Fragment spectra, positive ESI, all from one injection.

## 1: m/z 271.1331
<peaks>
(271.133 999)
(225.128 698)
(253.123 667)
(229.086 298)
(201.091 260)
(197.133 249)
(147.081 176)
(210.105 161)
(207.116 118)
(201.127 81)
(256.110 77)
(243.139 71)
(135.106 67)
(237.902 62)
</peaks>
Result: Ion C17H19O3+, likely [M+H]+ of C17H18O3; structure open. Estimated probability 0.87. RT = 9.3 min.
Structure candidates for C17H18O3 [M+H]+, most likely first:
Neocryptotanshinone II, CC1=C(O)C(=O)c2c(ccc3c2CCCC3(C)C)C1=O, p=0.09
CC1=C(O)C(=O)c2ccc3c(c2C1=O)CCCC3(C)C, p=0.06
not listed, p=0.85
Peak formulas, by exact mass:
271.133: C17H19O3+ precursor
253.123: C17H17O2+ (H2O lost)
229.086: C14H13O3+ (C3H6 lost)
225.128: C16H17O+ (CH2O2 lost)
207.116: C16H15+ (CH2O2 + H2O lost)
201.127: C14H17O+ (C3H2O2 lost)
201.091: C13H13O2+ (C4H6O lost)
197.133: C15H17+ (C2H2O3 lost)
147.081: C10H11O+

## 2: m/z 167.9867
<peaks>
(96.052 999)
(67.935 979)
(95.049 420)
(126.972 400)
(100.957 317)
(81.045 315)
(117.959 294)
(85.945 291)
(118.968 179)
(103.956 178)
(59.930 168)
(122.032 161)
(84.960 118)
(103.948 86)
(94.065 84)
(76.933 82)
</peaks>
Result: Likely inorganic or metal-containing ion. Estimated probability 0.80. RT = 9.3 min

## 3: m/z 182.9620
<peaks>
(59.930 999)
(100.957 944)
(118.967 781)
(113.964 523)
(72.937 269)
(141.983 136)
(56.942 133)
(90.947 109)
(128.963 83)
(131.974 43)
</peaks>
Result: Likely inorganic or metal-containing ion. Estimated probability 0.80. RT = 9.6 min

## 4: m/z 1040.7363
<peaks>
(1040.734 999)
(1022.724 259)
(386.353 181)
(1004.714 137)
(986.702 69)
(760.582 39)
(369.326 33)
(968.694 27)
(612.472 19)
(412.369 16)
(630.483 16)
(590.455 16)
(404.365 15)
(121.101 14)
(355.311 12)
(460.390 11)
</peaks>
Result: Losses from the precursor: H2O to 1022.724, 2 H2O to 1004.714, 3 H2O to 986.702. Small ions: 121.101 C9H13+. RT = 8.7 min

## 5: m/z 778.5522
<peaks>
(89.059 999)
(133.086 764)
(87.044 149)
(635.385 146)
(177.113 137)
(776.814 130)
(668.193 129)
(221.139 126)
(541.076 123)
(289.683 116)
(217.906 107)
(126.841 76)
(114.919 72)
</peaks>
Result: Ion C37H80NO15+, likely [M+NH4]+ of C37H76O15; structure open. A better scan would help confirm this. Estimated probability 0.72. RT = 9.6 min.
Structure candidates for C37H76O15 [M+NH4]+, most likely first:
CCCCCCCCCOCCOCCOCCOCCOCCOCCOCCOCCOCCOCCOCCOCCOCCOCCO, p=0.27
not listed, p=0.73
Peak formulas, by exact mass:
635.385: C28H59O15+
221.139: C10H21O5+
177.113: C8H17O4+
89.059: C4H9O2+
87.044: C4H7O2+

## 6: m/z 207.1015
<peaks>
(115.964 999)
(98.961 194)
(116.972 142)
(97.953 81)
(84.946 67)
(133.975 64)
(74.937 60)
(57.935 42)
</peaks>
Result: Best ion formula, uncertain: C12H15O3+. Another ion of the same compound would help confirm this. Much of the strong signal is not assigned to this ion. RT = 8.8 min

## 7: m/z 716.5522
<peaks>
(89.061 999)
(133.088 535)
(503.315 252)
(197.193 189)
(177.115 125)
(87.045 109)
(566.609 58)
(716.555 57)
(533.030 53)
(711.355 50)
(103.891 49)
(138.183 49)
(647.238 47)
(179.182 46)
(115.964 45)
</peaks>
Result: Best ion formula, uncertain: C36H78NO12+. This spectrum alone may not be enough to confirm it. RT = 9.7 min

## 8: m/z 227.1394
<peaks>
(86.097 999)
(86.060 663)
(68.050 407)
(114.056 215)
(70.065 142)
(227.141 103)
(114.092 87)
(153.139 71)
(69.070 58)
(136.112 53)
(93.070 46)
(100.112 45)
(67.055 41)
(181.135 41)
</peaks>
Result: [M+H]+ of C11H18N2O3; probably cyclo(L-Leu-L-4-Hyp), CC(C)CC1NC(=O)C2CC(O)CN2C1=O or a near isomer. Class: Carboxylic acids and derivatives. Estimated probability 0.71. RT = 8.5 min.
Structure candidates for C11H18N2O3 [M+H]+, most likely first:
cyclo(L-Leu-L-4-Hyp), CC(C)CC1NC(=O)C2CC(O)CN2C1=O, p=0.43
CC(C)CC1NC(=O)C2C(O)CCN2C1=O, p=0.26
CCC(C)C1NC(=O)C2C(O)CCN2C1=O, p=0.05
CCC(C)C1NC(=O)C2CCC(O)N2C1=O, p=0.04
CC(C)CC1N=C(O)C2CCC(O)N2C1=O, p=0.03
not listed, p=0.19
Peak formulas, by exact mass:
227.141: C11H19N2O3+ precursor
153.139: C9H17N2+ (C2H2O3 lost)
136.112: C9H14N+ (C2H5NO3 lost)
114.092: C6H12NO+
114.056: C5H8NO2+
100.112: C6H14N+
93.070: C7H9+
86.097: C5H12N+
86.060: C4H8NO+
70.065: C4H8N+
69.070: C5H9+
68.050: C4H6N+
67.055: C5H7+

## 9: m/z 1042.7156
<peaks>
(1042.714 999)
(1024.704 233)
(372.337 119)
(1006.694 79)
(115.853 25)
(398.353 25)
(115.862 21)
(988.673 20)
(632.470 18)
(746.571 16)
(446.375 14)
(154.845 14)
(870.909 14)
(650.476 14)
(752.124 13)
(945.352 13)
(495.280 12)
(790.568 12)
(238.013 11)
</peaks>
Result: Losses from the precursor: H2O to 1024.704, 2 H2O to 1006.694. RT = 8.3 min

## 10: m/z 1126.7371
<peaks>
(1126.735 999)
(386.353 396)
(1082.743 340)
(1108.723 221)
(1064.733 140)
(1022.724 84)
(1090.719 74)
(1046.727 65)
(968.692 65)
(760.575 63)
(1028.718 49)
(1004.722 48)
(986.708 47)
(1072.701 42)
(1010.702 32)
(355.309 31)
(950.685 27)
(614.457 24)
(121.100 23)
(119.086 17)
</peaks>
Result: Losses from the precursor: H2O to 1108.723, CO2 to 1082.743, 3 H2O to 1072.701. RT = 8.7 min

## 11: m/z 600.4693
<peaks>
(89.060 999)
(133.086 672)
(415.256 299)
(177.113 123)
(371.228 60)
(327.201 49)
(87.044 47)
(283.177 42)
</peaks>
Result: [M+NH4]+ of C30H62O10; probably Polidocanol, CCCCCCCCCCCCOCCOCCOCCOCCOCCOCCOCCOCCOCCO or a near isomer. Estimated probability 0.85. RT = 9.8 min.
Structure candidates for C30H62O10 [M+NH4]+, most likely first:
Polidocanol, CCCCCCCCCCCCOCCOCCOCCOCCOCCOCCOCCOCCOCCO, p=0.85
not listed, p=0.15
Peak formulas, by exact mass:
371.228: C16H35O9+
327.201: C14H31O8+
177.113: C8H17O4+
89.060: C4H9O2+
87.044: C4H7O2+

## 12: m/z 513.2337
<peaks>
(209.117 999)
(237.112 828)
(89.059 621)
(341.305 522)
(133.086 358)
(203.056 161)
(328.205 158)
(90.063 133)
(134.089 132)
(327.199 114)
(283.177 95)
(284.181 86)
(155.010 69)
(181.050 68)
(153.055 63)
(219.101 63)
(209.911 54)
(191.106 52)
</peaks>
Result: Small ions: 153.055 C8H9O3+, 89.059 C4H9O2+. Possible markers: 89.059 (polyethylene glycol unit). RT = 9.7 min

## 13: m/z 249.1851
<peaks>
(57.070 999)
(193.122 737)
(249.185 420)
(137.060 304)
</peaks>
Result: [M+H]+ of C16H24O2, probably 3',5'-Bis(tert-butyl)-4'-hydroxyacetophenone, CC(=O)c1cc(C(C)(C)C)c(O)c(C(C)(C)C)c1. Estimated probability 0.76. RT = 10.0 min.
Structure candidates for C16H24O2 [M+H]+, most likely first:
3',5'-Bis(tert-butyl)-4'-hydroxyacetophenone, CC(=O)c1cc(C(C)(C)C)c(O)c(C(C)(C)C)c1, p=0.76
1-(3,5-ditert-butyl-2-hydroxyphenyl)ethanone, CC(=O)c1cc(C(C)(C)C)cc(C(C)(C)C)c1O, p=0.03
7-tert-butyl-2,2,8-trimethyl-3,4-dihydrochromen-6-ol, Cc1c2c(cc(O)c1C(C)(C)C)CCC(C)(C)O2, p=0.03
not listed, p=0.18
Peak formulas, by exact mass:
249.185: C16H25O2+ precursor
193.122: C12H17O2+ (*c1cc(C(C)=O)cc(C(C)(C)C)c1O)
137.060: C8H9O2+
57.070: C4H9+ (*C(C)(C)C)

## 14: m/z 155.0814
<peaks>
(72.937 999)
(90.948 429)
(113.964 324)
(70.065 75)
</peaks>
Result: Best ion formula, uncertain: C7H11N2O2+. Much of the strong signal is not assigned to this ion. RT = 9.5 min

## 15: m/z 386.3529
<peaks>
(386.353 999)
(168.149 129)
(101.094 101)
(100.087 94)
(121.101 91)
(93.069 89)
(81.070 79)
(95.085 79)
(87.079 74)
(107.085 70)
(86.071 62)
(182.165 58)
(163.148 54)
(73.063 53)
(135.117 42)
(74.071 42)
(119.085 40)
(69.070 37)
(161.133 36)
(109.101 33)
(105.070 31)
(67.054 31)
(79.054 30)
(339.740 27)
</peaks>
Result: Best ion formula, uncertain: C25H44N3+. May be an in-source fragment. Estimated probability 0.83. RT = 8.8 min.
Peak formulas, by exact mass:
386.353: C25H44N3+ precursor
182.165: C10H20N3+
168.149: C9H18N3+
163.148: C12H19+
161.133: C12H17+
135.117: C10H15+
121.101: C9H13+
119.085: C9H11+
109.101: C8H13+
107.085: C8H11+
105.070: C8H9+
100.087: C4H10N3+
95.085: C7H11+
93.069: C7H9+
86.071: C3H8N3+
81.070: C6H9+
79.054: C6H7+
69.070: C5H9+
67.054: C5H7+

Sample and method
Sample origin: Amycolatopsis japonicum
Mass spectrometer: Orbitrap ID-X
Preparation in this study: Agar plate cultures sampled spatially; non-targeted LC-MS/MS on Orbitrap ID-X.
Setting: agar plate
Title: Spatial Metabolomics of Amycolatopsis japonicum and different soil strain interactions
